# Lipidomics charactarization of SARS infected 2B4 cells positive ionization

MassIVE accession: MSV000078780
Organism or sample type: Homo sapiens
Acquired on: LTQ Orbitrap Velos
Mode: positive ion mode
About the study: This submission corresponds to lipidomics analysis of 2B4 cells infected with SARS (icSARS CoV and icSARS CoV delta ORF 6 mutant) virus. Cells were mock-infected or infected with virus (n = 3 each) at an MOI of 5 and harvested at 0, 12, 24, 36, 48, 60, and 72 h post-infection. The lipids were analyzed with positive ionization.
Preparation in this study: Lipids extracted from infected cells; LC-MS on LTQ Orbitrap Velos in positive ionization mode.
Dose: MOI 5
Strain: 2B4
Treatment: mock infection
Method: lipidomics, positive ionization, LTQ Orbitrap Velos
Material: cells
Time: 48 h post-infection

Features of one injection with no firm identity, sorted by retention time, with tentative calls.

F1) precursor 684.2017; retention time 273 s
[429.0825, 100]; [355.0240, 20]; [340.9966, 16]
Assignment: Reads as siloxane background ion. A better scan would help confirm this. (p = 0.93)

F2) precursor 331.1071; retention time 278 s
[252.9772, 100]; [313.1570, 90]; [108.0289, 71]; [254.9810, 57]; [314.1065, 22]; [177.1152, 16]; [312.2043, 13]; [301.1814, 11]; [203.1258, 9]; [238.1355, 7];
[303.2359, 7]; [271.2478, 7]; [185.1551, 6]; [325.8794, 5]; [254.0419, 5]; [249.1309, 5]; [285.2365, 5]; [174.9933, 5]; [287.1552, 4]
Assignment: Best ion formula, uncertain: C20H15N2O3+. A better scan would help confirm this. Some main peaks are unassigned, so the spectrum may be mixed.

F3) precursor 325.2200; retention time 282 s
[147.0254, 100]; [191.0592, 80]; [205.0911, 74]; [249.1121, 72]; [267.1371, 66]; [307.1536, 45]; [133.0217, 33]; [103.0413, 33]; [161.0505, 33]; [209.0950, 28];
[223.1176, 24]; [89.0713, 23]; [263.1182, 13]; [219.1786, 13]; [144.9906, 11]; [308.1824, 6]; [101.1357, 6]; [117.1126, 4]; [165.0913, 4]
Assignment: Best ion formula, uncertain: C15H33O7+. A better scan would help confirm this. Some main peaks are unassigned, so the spectrum may be mixed.

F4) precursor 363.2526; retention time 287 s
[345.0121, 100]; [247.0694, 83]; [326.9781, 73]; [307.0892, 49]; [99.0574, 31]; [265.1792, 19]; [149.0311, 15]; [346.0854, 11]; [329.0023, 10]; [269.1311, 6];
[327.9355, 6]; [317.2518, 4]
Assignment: Best ion formula, uncertain: C22H35O4+. A better scan would help confirm this. Some main peaks are unassigned, so the spectrum may be mixed.

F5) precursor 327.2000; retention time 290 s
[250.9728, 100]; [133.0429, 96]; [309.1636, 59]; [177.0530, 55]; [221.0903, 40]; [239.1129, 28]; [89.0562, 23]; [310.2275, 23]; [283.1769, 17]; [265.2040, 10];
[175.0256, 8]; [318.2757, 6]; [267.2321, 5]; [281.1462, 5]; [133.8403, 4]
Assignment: Best ion formula, uncertain: C14H31O8+. A better scan would help confirm this. Some main peaks are unassigned, so the spectrum may be mixed.

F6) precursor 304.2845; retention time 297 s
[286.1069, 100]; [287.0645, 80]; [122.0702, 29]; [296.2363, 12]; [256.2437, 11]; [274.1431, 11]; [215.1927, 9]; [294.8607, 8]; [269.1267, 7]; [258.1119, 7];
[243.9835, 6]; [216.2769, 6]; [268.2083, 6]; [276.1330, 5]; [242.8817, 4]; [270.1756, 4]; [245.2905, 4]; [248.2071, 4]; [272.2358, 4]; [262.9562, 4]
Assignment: Composition C17H38NO3+; not identified further. A better scan would help confirm this. Some main peaks are unassigned, so the spectrum may be mixed.

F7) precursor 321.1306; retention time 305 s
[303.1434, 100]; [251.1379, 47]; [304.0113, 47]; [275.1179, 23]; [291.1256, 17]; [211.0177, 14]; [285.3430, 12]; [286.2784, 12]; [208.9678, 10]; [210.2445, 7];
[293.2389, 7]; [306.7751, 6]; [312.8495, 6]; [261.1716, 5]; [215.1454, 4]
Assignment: Best ion formula, uncertain: C15H22NaO6+. A better scan would help confirm this. Some main peaks are unassigned, so the spectrum may be mixed.

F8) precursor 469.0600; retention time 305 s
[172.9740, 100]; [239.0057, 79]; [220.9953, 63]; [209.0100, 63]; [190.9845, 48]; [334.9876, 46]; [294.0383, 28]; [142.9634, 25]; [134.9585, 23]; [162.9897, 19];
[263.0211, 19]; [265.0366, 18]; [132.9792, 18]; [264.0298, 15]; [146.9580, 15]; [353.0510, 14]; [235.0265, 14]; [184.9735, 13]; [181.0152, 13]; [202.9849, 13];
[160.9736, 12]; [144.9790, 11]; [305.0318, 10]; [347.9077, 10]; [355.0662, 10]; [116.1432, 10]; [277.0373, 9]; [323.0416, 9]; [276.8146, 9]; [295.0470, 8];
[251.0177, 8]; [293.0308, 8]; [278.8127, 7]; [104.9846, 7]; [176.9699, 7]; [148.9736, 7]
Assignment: Reads as metal adduct ion. (p = 0.51)

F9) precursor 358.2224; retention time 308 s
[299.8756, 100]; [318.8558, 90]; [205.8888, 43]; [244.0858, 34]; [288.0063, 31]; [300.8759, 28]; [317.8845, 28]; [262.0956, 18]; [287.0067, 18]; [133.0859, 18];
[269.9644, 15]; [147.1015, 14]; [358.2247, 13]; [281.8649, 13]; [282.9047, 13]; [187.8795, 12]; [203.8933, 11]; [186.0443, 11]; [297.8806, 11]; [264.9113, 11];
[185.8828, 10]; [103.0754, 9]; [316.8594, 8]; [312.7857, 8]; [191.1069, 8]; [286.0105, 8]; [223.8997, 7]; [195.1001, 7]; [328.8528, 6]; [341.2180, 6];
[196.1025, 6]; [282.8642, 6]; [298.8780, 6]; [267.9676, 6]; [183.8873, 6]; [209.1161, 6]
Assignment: Low-mass fragments fit 147.1015 C7H15O3+, 133.0859 C6H13O3+, 103.0754 C5H11O2+. Commonly read as 133.0859 (polyethylene glycol unit), though other structures fit. No confident formula. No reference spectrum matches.

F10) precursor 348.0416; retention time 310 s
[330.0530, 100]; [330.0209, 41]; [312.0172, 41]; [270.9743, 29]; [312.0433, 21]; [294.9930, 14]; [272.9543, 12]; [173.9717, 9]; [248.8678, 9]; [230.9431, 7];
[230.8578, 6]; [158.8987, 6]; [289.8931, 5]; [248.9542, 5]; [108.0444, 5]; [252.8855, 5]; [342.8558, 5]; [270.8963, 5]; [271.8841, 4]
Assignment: Reads as inorganic or metal-containing ion. (p = 0.80)

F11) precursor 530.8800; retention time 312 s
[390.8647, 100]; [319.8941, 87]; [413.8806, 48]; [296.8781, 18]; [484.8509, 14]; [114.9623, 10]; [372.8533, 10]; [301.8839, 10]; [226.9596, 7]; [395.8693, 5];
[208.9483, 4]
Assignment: Reads as inorganic or metal-containing ion. (p = 0.80)

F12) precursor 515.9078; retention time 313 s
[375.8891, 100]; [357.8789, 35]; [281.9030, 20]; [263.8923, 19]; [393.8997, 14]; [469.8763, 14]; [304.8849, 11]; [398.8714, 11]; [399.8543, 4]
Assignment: Reads as inorganic or metal-containing ion. (p = 0.80)

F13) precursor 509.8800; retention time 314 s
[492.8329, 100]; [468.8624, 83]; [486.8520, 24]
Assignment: Reads as inorganic or metal-containing ion. A better scan would help confirm this. (p = 0.78)

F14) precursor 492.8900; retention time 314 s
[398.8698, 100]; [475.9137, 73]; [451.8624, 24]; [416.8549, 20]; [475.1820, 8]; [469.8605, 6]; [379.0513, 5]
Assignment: Reads as inorganic or metal-containing ion. (p = 0.65)

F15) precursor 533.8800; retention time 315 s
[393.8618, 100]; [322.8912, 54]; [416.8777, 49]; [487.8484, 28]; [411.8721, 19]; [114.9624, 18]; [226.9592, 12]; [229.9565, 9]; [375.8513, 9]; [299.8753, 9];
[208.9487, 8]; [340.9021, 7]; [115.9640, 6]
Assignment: Reads as inorganic or metal-containing ion. (p = 0.80)
